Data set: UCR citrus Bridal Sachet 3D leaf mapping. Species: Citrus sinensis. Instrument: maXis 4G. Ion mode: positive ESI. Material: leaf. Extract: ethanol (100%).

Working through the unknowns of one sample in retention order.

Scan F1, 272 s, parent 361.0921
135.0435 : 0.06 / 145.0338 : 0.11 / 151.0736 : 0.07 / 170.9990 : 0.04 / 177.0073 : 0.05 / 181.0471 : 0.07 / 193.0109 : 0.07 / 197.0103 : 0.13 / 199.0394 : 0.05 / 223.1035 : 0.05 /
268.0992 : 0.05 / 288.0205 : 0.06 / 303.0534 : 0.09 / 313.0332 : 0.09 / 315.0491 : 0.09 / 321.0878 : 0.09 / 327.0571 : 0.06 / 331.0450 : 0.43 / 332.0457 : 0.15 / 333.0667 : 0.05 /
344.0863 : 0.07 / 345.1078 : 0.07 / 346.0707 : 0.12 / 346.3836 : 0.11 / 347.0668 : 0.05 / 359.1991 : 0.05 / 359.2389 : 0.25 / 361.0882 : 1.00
Precursor loses C2H6O to 315.0491, C6H10O5 to 199.0394. Fragments: 331.0450 C16H11O8+, 315.0491 C16H11O7+. Likely formula C18H16O8 ([M+H]+, ion C18H17O8+).

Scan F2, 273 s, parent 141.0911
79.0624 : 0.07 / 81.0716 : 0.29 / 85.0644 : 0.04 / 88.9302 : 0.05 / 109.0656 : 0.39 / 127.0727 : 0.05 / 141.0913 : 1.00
Precursor loses CH4O to 109.0656. Composition C8H13O2+; not identified further. This scan alone may not settle the call.

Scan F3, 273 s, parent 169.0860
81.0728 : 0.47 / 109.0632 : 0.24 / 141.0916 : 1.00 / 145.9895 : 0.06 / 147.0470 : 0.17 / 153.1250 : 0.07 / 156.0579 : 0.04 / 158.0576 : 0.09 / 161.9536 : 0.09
Precursor loses CO to 141.0916. Likely formula C9H12O3 ([M+H]+, ion C9H13O3+). This scan alone may not settle the call.
Possible structures for C9H12O3 [M+H]+ (probability): methyl 1-methyl-6-oxocyclohex-2-ene-1-carboxylate, COC(=O)C1(C)C=CCCC1=O: 11%; (2-methyl-4-oxocyclopent-2-en-1-yl)methyl acetate, CC(=O)OCC1CC(=O)C=C1C: 5%; (2-ethyl-5-oxocyclopenten-1-yl) acetate, CCC1=C(OC(C)=O)C(=O)CC1: 3%; other: 81%

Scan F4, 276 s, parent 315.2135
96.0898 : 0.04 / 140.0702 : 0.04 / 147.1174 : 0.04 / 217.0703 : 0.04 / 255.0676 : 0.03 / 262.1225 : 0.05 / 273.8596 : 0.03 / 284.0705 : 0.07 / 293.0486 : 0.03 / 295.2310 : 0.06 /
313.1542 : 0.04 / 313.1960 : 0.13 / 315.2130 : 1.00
Composition C15H32NaO5+; not identified further. This ion alone may not settle the call.

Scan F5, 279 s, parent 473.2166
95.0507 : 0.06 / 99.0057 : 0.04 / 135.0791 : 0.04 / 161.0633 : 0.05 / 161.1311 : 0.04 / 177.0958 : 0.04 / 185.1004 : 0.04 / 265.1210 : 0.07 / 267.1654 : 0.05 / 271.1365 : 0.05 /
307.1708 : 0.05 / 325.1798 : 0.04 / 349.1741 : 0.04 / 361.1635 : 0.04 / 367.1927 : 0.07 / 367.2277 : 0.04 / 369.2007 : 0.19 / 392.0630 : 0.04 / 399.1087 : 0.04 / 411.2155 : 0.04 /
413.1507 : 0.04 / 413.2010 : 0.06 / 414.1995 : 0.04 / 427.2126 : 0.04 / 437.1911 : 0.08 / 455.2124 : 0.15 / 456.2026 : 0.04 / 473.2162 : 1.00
Precursor loses 2 H2O to 437.1911, CH2O2 to 427.2126. Main product ions: 437.1911 C26H29O6+, 307.1708 C21H23O2+, 265.1210 C18H17O2+. Ion formula probably C26H33O8+.

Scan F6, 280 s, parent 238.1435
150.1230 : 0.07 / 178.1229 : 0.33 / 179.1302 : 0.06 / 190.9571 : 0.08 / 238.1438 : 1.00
Precursor loses C2H4O2 to 178.1229. Likely formula C13H19NO3 ([M+H]+, ion C13H20NO3+).

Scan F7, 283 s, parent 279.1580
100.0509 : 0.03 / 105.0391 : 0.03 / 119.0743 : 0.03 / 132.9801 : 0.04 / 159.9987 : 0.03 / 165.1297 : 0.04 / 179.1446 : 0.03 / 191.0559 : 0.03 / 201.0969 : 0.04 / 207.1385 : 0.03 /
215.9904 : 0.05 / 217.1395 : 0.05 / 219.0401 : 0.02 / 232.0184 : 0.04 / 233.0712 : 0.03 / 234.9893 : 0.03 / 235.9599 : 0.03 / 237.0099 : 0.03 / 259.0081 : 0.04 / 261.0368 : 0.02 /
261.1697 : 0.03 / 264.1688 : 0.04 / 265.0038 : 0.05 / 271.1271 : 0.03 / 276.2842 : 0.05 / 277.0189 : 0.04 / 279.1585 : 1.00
Ion formula probably C14H24NaO4+. This ion alone may not settle the call.

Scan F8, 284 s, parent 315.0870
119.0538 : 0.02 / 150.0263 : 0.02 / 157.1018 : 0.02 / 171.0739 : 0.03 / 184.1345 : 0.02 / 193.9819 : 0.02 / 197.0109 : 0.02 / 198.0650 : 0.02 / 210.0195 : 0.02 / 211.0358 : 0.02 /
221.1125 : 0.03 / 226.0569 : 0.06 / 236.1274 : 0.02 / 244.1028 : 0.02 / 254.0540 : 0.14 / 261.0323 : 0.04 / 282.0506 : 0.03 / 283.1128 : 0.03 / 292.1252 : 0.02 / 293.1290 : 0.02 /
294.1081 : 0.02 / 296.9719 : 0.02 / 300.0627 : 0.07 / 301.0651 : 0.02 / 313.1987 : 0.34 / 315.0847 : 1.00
Ion formula probably C17H15O6+.

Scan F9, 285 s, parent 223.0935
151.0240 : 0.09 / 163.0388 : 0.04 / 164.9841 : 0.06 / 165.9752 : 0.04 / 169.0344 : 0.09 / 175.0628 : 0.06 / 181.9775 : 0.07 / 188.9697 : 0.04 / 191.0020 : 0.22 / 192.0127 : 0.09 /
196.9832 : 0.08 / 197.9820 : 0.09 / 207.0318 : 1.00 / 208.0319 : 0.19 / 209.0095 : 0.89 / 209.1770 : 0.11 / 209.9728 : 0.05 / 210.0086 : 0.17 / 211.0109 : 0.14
Reads as siloxane background ion.

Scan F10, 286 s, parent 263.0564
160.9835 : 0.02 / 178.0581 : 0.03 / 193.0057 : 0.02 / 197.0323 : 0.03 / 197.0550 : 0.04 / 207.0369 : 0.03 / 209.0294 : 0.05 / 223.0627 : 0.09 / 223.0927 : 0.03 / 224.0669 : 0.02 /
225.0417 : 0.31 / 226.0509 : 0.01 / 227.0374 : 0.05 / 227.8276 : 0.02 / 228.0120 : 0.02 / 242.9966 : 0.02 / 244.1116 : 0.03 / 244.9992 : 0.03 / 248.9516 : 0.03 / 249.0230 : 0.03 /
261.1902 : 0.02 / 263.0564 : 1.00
Reads as siloxane background ion. This scan alone may not settle the call.

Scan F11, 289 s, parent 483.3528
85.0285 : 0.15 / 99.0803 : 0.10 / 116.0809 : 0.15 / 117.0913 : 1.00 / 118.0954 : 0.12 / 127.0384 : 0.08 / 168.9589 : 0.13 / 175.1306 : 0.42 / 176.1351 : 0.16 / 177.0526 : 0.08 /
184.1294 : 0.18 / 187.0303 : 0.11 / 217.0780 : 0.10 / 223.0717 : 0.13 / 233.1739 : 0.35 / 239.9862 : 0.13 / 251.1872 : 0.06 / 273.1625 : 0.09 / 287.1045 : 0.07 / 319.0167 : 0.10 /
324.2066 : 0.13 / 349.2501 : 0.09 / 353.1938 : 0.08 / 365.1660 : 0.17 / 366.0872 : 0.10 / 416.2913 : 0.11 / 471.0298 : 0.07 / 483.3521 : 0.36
Peaks explained: 233.1739 C12H25O4+, 175.1306 C9H19O3+, 117.0913 C6H13O2+. Likely PPG (8), CC(O)COC(C)COC(C)COC(C)COC(C)COC(C)COC(C)COC(C)CO (C24H50O9, [M+H]+). Class: Organooxygen compounds.
Possible structures for C24H50O9 [M+H]+ (probability): PPG (8), CC(O)COC(C)COC(C)COC(C)COC(C)COC(C)COC(C)COC(C)CO: 82%; other: 18%

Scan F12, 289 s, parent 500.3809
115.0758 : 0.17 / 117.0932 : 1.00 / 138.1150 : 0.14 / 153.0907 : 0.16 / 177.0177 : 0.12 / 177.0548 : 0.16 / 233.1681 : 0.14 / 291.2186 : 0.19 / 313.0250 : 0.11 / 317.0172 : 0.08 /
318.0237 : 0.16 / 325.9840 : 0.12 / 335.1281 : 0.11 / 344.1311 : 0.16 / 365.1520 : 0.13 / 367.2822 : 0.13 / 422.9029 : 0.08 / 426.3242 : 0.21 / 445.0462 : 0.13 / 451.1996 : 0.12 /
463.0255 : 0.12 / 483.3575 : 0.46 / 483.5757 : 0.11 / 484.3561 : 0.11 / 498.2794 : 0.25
Composition C24H54NO9+; not identified further. This scan alone may not settle the call. Some main peaks are unassigned, so the spectrum may be mixed.

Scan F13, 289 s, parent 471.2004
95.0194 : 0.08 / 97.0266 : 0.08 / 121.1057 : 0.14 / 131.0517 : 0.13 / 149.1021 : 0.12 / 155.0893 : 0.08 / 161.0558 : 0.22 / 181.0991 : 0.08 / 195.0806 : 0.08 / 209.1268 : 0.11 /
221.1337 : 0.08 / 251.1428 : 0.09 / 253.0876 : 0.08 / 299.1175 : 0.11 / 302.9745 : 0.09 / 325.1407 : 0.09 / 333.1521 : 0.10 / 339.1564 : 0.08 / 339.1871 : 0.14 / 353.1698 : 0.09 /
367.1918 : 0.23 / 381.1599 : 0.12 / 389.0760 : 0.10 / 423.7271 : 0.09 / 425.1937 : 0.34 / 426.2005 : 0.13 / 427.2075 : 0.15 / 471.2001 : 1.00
Precursor loses CO2 to 427.2075, CH2O2 to 425.1937, C5H8O4 to 339.1564, C6H10O4 to 325.1407. [M+H]+ of C26H30O8; probably Limonin, CC1(C)OC2CC(=O)OCC23C1CC(=O)C1(C)C3CCC2(C)C(c3ccoc3)OC(=O)C3OC321 or a near isomer. This scan alone may not settle the call.
Possible structures for C26H30O8 [M+H]+ (probability): Limonin, CC1(C)OC2CC(=O)OCC23C1CC(=O)C1(C)C3CCC2(C)C(c3ccoc3)OC(=O)C3OC321: 32%; CC1(C)OC2CC(=O)OCC23C1CC(=O)C1(C)C3CCC2(C)C(c3ccco3)OC(=O)C3OC321: 18%; CC12COC3C1C(C)(C=CC(=O)O2)C1CCC2(C)C(c4ccoc4)OC(=O)C4OC42C1(C)C3O: 5%; CC1(C)OC2CCC(=O)OC23C1CC(=O)C1(C)C3CCC2(C)C(c3ccoc3)OC(=O)C3OC321: 5%; CC1(C)OC2CC(=O)OCC23C1C(=O)CC1(C)C3CCC2(C)C(c3ccoc3)OC(=O)C3OC321: 5%; other: 35%

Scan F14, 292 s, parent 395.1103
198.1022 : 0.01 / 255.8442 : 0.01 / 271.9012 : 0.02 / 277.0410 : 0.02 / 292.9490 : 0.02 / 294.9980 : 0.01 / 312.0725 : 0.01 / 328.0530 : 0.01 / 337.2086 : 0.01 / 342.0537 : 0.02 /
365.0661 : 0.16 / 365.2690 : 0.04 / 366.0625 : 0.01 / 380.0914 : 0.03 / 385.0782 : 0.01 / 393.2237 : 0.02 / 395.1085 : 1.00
Composition C20H20NaO7+; not identified further. This scan alone may not settle the call.

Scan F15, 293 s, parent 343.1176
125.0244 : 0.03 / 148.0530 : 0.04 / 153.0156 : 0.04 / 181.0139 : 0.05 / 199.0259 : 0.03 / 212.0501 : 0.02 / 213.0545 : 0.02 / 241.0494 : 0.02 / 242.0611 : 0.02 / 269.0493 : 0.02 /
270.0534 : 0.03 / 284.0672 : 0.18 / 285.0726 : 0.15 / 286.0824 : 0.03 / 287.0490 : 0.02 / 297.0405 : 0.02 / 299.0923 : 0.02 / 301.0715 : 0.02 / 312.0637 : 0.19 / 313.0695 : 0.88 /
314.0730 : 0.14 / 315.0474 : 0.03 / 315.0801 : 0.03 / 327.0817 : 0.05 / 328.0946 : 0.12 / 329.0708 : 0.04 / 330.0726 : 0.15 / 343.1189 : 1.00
[M+H]+ of C19H18O6; probably 6-Demethoxytangeretin, COc1ccc(-c2cc(=O)c3c(OC)cc(OC)c(OC)c3o2)cc1 or a near isomer. Class: Flavonoids.
Possible structures for C19H18O6 [M+H]+ (probability): 6-Demethoxytangeretin, COc1ccc(-c2cc(=O)c3c(OC)cc(OC)c(OC)c3o2)cc1: 23%; Scutellarein tetramethyl ether, COc1ccc(-c2cc(=O)c3c(OC)c(OC)c(OC)cc3o2)cc1: 11%; COc1ccc(-c2coc3c(OC)c(OC)cc(OC)c3c2=O)cc1: 4%; other: 62%
